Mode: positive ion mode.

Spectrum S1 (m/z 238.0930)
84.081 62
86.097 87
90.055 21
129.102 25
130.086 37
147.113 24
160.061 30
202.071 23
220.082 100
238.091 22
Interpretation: Mass differences fit H2O to 220.082, 2 H2O to 202.071. By mass alone: 90.055 C3H8NO2+. tR 20 s.

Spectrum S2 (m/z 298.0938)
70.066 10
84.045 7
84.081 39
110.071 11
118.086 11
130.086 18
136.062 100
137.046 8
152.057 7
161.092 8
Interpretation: By mass alone: 118.086 C5H12NO2+, 84.081 C5H10N+, 84.045 C4H6NO+, 70.066 C4H8N+. Possible markers: 84.081 (lysine or pipecolate immonium). tR 21 s.

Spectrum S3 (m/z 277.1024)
70.065 28 C4H8N+
84.045 42 C4H6NO+
84.081 100 C5H10N+
126.055 22 C6H8NO2+
129.102 24 C6H13N2O+
130.050 37 C5H8NO3+
130.086 41 C6H12NO2+
138.055 48 C7H8NO2+
148.060 27 C5H10NO4+
223.144 43
Interpretation: Tentatively .gamma.-Glutamyl-L-glutamic Acid, NC(CCC(=O)NC(CCC(=O)O)C(=O)O)C(=O)O or a related isomer (C10H16N2O7, [M+H]+). tR 21 s.
Candidates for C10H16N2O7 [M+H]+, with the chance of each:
  34% .gamma.-Glutamyl-L-glutamic Acid, NC(CCC(=O)NC(CCC(=O)O)C(=O)O)C(=O)O
  5% Glu-glu, NC(CCC(=O)O)C(=O)NC(CCC(=O)O)C(=O)O
  61% other

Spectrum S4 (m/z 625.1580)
84.081 4
136.075 3
155.031 19 C5H8NaO4+
287.073 76 C10H16NaO8+
288.076 10
305.084 9 C10H18NaO9+
419.116 100
420.120 13
437.126 12
625.159 36 C22H34NaO19+ precursor
Interpretation: Ion C22H34NaO19+, likely [M+Na]+ of C22H34O19; structure open. Likely class: Organooxygen compounds. tR 25 s.
Candidates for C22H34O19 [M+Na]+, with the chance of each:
  46% Ribocitrin, O=C(O)CCC(CC(=O)O)(OC1OC(CO)C(OC2OC(CO)C(O)C2OC2OC(CO)C(O)C2O)C1O)C(=O)O
  18% O=C(O)CCC(CC(=O)O)(OC1OC(CO)C(OC2OC(CO)C(O)C2O)C1OC1OC(CO)C(O)C1O)C(=O)O
  36% other

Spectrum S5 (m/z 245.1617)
70.065 55 C4H8N+
72.081 61 C4H10N+
84.081 57 C5H10N+
86.097 55 C5H12N+
116.071 28 C5H10NO2+
129.102 39 C6H13N2O+
130.086 33 C6H12NO2+
158.093 31 C6H12N3O2+ (C4H9NO lost)
200.128 27
245.161 100 C10H21N4O3+ precursor
Interpretation: Ion C10H21N4O3+, likely [M+H]+ of C10H20N4O3; structure open. Likely class: Carboxylic acids and derivatives. tR 28 s.
Candidates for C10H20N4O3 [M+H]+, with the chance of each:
  7% C4:0 N-Acyl Arginine, CCCC(=O)NC(CCCNC(=N)N)C(=O)O (in silico)
  4% CC(C)C(=O)NC(CCCNC(=N)N)C(=O)O (in silico)
  89% other

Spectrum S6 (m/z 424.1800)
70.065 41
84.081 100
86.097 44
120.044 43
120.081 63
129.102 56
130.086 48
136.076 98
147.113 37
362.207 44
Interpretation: By mass alone: 120.081 C8H10N+, 86.097 C5H12N+, 84.081 C5H10N+, 70.065 C4H8N+. Possible markers: 120.081 (phenylalanine immonium), 86.097 (leucine or isoleucine immonium), 84.081 (lysine or pipecolate immonium). tR 32 s.

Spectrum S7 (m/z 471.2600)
70.065 56 C4H8N+
72.081 17 C4H10N+
84.044 28 C4H6NO+
101.071 100 C4H9N2O+
118.086 25 C5H12NO2+
127.087 42 C6H11N2O+
155.082 25 C7H11N2O2+
226.118 13 C10H16N3O3+
283.141 19 C12H19N4O4+
354.180 20
Interpretation: Ion C20H35N6O7+, likely [M+H]+ of C20H34N6O7; structure open. Likely class: Polypeptides. tR 41 s.
Candidates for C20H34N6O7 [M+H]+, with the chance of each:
  12% CC(NC(=O)C(CCC(N)=O)NC(=O)C1CCCN1C(=O)CN)C(=O)NC(C(=O)O)C(C)C (in silico)
  88% other

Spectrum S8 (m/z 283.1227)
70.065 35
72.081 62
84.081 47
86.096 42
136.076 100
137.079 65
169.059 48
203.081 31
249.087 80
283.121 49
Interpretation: By mass alone: 86.096 C5H12N+, 84.081 C5H10N+, 72.081 C4H10N+, 70.065 C4H8N+. Possible markers: 86.096 (leucine or isoleucine immonium), 84.081 (lysine or pipecolate immonium), 70.065 (proline immonium). tR 41 s.

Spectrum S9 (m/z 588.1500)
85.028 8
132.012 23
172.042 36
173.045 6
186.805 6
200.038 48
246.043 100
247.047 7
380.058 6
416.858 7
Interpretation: By mass alone: 85.028 C4H5O2+. tR 46 s.

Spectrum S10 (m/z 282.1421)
56.050 26 C3H6N+
72.081 19 C4H10N+
84.081 31 C5H10N+
86.096 22 C5H12N+
104.053 60
110.071 25 C5H8N3+
120.081 24 C8H10N+
130.086 14 C6H12NO2+
236.177 24
282.142 100 C11H21N3NaO4+ precursor
Interpretation: Ion C11H21N3NaO4+, likely [M+Na]+ of C11H21N3O4; structure open. Likely class: Carboxylic acids and derivatives. This ion alone may not settle the call. tR 51 s.

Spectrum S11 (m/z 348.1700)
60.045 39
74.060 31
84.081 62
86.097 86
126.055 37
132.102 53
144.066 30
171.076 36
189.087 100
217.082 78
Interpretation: By mass alone: 144.066 C6H10NO3+, 86.097 C5H12N+, 84.081 C5H10N+, 74.060 C3H8NO+, 60.045 C2H6NO+. Possible markers: 86.097 (leucine or isoleucine immonium), 84.081 (lysine or pipecolate immonium). tR 54 s.

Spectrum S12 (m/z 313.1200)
56.050 45 C3H6N+
70.065 99 C4H8N+
84.081 24 C5H10N+
104.053 100 C4H10NS+
110.071 25
136.076 84 C8H10NO+
168.077 55
214.082 47
215.139 64 C10H19N2O3+ (C4H2OS lost)
268.165 75
Interpretation: Ion C14H21N2O4S+, likely [M+H]+ of C14H20N2O4S; structure open. Likely class: Carboxylic acids and derivatives. tR 59 s.
Candidates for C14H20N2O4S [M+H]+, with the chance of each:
  49% Methionyl-tyrosine, CSCCC(N)C(=O)NC(Cc1ccc(O)cc1)C(=O)O
  4% Tyr-Met, CSCCC(NC(=O)C(N)Cc1ccc(O)cc1)C(=O)O
  47% other

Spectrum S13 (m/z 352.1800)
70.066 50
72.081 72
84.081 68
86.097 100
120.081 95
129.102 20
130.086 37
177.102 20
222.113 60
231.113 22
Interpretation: By mass alone: 120.081 C8H10N+, 86.097 C5H12N+, 84.081 C5H10N+, 72.081 C4H10N+, 70.066 C4H8N+. Possible markers: 120.081 (phenylalanine immonium), 86.097 (leucine or isoleucine immonium), 84.081 (lysine or pipecolate immonium). tR 60 s.

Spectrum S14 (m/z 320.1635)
70.065 25 C4H8N+
72.081 100 C4H10N+
84.081 36 C5H10N+
86.096 47 C5H12N+
110.072 11 C5H8N3+
143.118 47 C7H15N2O+
150.058 41 C5H12NO2S+
171.113 33 C8H15N2O2+
221.095 23 C8H17N2O3S+ (C5H9NO lost)
320.163 12 C13H26N3O4S+ precursor
Interpretation: Ion C13H26N3O4S+, likely [M+H]+ of C13H25N3O4S; structure open. tR 75 s.
Candidates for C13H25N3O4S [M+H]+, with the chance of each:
  28% Val-Ala-Met, CSCCC(NC(=O)C(C)NC(=O)C(N)C(C)C)C(=O)O
  72% other

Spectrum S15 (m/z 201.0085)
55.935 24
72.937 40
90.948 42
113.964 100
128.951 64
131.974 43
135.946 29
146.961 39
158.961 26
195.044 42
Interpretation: Likely inorganic or metal-containing ion. tR 76 s.

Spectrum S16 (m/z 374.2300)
70.066 11 C4H8N+
72.081 16 C4H10N+
84.081 18 C5H10N+
86.097 100 C5H12N+
87.100 6
129.102 14 C6H13N2O+
130.086 9 C6H12NO2+
147.113 6 C6H15N2O2+
199.181 30 C11H23N2O+
227.175 9 C12H23N2O2+
Interpretation: Tentatively Ile-Ile-Glu, CCC(C)C(N)C(=O)NC(C(=O)NC(CCC(=O)O)C(=O)O)C(C)CC or a related isomer (C17H31N3O6, [M+H]+). tR 96 s.
Candidates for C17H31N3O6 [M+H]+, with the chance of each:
  16% Ile-Ile-Glu, CCC(C)C(N)C(=O)NC(C(=O)NC(CCC(=O)O)C(=O)O)C(C)CC
  10% Leu-Leu-Glu, CC(C)CC(N)C(=O)NC(CC(C)C)C(=O)NC(CCC(=O)O)C(=O)O
  7% Ile-Leu-Glu, CCC(C)C(N)C(=O)NC(CC(C)C)C(=O)NC(CCC(=O)O)C(=O)O
  5% Leu-Ile-Glu, CCC(C)C(NC(=O)C(N)CC(C)C)C(=O)NC(CCC(=O)O)C(=O)O
  62% other

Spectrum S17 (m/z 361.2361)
70.066 16 C4H8N+
72.081 17 C4H10N+
84.081 79 C5H10N+
86.097 71 C5H12N+
130.086 69 C6H12NO2+
172.133 16 C9H18NO2+
199.180 21 C11H23N2O+
232.154 12 C11H22NO4+
301.212 54 C15H29N2O4+ (C2H4O2 lost)
361.234 100 C17H33N2O6+ precursor
Interpretation: Ion C17H33N2O6+, likely [M+H]+ of C17H32N2O6; structure open. Likely class: Carboxylic acids and derivatives. tR 100 s.

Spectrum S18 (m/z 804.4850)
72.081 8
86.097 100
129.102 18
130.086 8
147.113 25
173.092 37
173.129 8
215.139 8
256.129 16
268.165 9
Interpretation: By mass alone: 86.097 C5H12N+, 72.081 C4H10N+. Possible markers: 86.097 (leucine or isoleucine immonium). tR 105 s.

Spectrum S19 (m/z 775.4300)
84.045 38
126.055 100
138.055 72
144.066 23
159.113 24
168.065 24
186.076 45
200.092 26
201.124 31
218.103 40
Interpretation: By mass alone: 144.066 C6H10NO3+, 84.045 C4H6NO+. Possible markers: 84.045 (glutamate or glutamine fragment). tR 106 s.

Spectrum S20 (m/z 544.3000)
70.065 100 C4H8N+
72.081 48 C4H10N+
84.045 28 C4H6NO+
84.081 29 C5H10N+
86.097 59 C5H12N+
118.086 19 C5H12NO2+
129.102 22 C6H13N2O+
173.128 35 C8H17N2O2+
201.123 31 C9H17N2O3+
215.139 71 C10H19N2O3+
Interpretation: Tentative composition C24H42N5O9+. tR 109 s.

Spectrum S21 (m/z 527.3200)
70.066 57 C4H8N+
72.081 45 C4H10N+
84.045 24 C4H6NO+
84.081 49 C5H10N+
86.097 53 C5H12N+
112.112 51 C7H14N+
129.139 40 C7H17N2+
177.055 36 C10H9O3+
407.265 24 C21H35N4O4+
527.323 100 C29H43N4O5+ precursor
Interpretation: Tentative composition C29H43N4O5+. tR 113 s.

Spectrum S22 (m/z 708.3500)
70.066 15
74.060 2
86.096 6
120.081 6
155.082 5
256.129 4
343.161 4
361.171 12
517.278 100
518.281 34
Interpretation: By mass alone: 120.081 C8H10N+, 86.096 C5H12N+, 70.066 C4H8N+. Possible markers: 70.066 (proline immonium). tR 121 s.

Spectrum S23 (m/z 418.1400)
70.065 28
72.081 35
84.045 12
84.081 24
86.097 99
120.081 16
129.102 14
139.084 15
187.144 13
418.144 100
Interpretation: By mass alone: 120.081 C8H10N+, 86.097 C5H12N+, 84.081 C5H10N+, 84.045 C4H6NO+, 72.081 C4H10N+, 70.065 C4H8N+. Possible markers: 120.081 (phenylalanine immonium), 86.097 (leucine or isoleucine immonium), 84.081 (lysine or pipecolate immonium). Ranked ion formulas (unconfirmed): C21H21N3NaO5+ (96% of fragment height); C23H20N3O5+ (91% of fragment height). tR 129 s.

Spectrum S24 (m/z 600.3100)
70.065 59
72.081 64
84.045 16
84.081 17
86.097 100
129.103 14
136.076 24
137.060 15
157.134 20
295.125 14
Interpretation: By mass alone: 86.097 C5H12N+, 84.081 C5H10N+, 84.045 C4H6NO+, 72.081 C4H10N+, 70.065 C4H8N+. Possible markers: 86.097 (leucine or isoleucine immonium), 84.081 (lysine or pipecolate immonium), 84.045 (glutamate or glutamine fragment). tR 142 s.

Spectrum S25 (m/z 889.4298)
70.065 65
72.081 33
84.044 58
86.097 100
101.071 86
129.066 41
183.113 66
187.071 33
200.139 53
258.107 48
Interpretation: By mass alone: 101.071 C4H9N2O+, 86.097 C5H12N+, 84.044 C4H6NO+, 72.081 C4H10N+, 70.065 C4H8N+. Possible markers: 86.097 (leucine or isoleucine immonium), 84.044 (glutamate or glutamine fragment), 70.065 (proline immonium). tR 149 s.

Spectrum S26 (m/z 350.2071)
70.066 12 C4H8N+
84.081 9 C5H10N+
86.097 100 C5H12N+
120.081 54 C8H10N+
157.134 98 C8H17N2O+
158.137 9
166.086 20 C9H12NO2+
185.128 30 C9H17N2O2+
191.118 14 C11H15N2O+
219.113 7 C12H15N2O2+
Interpretation: Ion C18H28N3O4+, likely [M+H]+ of C18H27N3O4; structure open. Likely class: Polypeptides. tR 153 s.
Candidates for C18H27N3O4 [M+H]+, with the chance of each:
  8% Ala-Ile-Phe, CCC(C)C(NC(=O)C(C)N)C(=O)NC(Cc1ccccc1)C(=O)O
  5% Leu-Ala-Phe, CC(C)CC(N)C(=O)NC(C)C(=O)NC(Cc1ccccc1)C(=O)O
  87% other

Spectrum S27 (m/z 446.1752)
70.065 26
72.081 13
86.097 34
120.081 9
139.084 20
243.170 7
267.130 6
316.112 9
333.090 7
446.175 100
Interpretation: By mass alone: 120.081 C8H10N+, 86.097 C5H12N+, 72.081 C4H10N+, 70.065 C4H8N+. Possible markers: 120.081 (phenylalanine immonium), 86.097 (leucine or isoleucine immonium), 70.065 (proline immonium). tR 157 s.

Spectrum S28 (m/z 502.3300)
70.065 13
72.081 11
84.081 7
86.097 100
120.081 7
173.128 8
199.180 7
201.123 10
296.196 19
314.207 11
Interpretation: By mass alone: 120.081 C8H10N+, 86.097 C5H12N+, 84.081 C5H10N+, 72.081 C4H10N+, 70.065 C4H8N+. Possible markers: 86.097 (leucine or isoleucine immonium). tR 163 s.

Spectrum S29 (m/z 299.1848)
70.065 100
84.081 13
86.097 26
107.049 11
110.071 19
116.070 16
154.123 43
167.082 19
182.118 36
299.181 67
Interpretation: By mass alone: 86.097 C5H12N+, 84.081 C5H10N+, 70.065 C4H8N+. Possible markers: 86.097 (leucine or isoleucine immonium), 70.065 (proline immonium). tR 179 s.

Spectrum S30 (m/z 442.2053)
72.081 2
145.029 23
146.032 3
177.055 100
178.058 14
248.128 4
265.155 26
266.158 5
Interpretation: [M+H]+ of C24H28N2O6, probably Diferuloyl putrescine, COc1cc(C=CC(=O)NCCCCNC(=O)C=Cc2ccc(O)c(OC)c2)ccc1O. The selected precursor is its M+1 isotope peak. tR 193 s.

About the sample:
Sample origin: Mus musculus
Instrument: Q Exactive
Study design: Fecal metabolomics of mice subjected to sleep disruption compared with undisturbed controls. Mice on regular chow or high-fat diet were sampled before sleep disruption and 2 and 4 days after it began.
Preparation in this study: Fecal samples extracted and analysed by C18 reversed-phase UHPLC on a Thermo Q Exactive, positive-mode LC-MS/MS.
Medium: regular chow diet
Treatment: sleep disruption
Strain: C57BL/6N
Method: C18 RP UHPLC, Q Exactive, positive mode
Latitude and longitude as deposited: 42.06 N, 87.67 W
Material: feces
Time: day 4 of sleep disruption
Data set: ONR MouseStudy
